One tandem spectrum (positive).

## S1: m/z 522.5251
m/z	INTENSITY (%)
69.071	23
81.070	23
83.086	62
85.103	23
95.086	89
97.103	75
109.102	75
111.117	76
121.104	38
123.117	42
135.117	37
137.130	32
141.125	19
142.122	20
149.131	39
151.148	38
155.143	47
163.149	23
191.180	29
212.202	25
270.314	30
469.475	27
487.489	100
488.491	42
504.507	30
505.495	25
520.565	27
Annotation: Ion formula probably C34H68NO2+. Likely class: Fatty Acyls. Estimated probability 0.80. RT 12.5 min.
Peak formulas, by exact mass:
m/z 81.070 C6H9+
m/z 83.086 C6H11+
m/z 95.086 C7H11+
m/z 109.102 C8H13+
m/z 111.117 C8H15+
m/z 123.117 C9H15+
m/z 135.117 C10H15+
m/z 151.148 C11H19+
m/z 155.143 C10H19O+
m/z 191.180 C14H23+
m/z 212.202 C13H26NO+
m/z 469.475 C34H61+ loss of 2 H2O + NH3
m/z 487.489 C34H63O+ loss of H2O + NH3

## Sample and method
Source given for the study: food metagenome
MS platform: maXis
Preparation in this study: Ethanol extraction of food samples; C18 reversed-phase UHPLC, Bruker maXis Impact QTOF, positive-mode data-dependent LC-MS/MS.
Method: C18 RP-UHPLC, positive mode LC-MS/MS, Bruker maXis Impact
Extract: ethanol
Material: Lentils_dry_cooked_NS_as_to_fat_added_in_cooking
Food description: green lentils uncooked
Title: GFOP - Food - Plate22 grain complex
Keywords: Global FoodOmics, GFOP, grain, complex, metabolome, microbiome
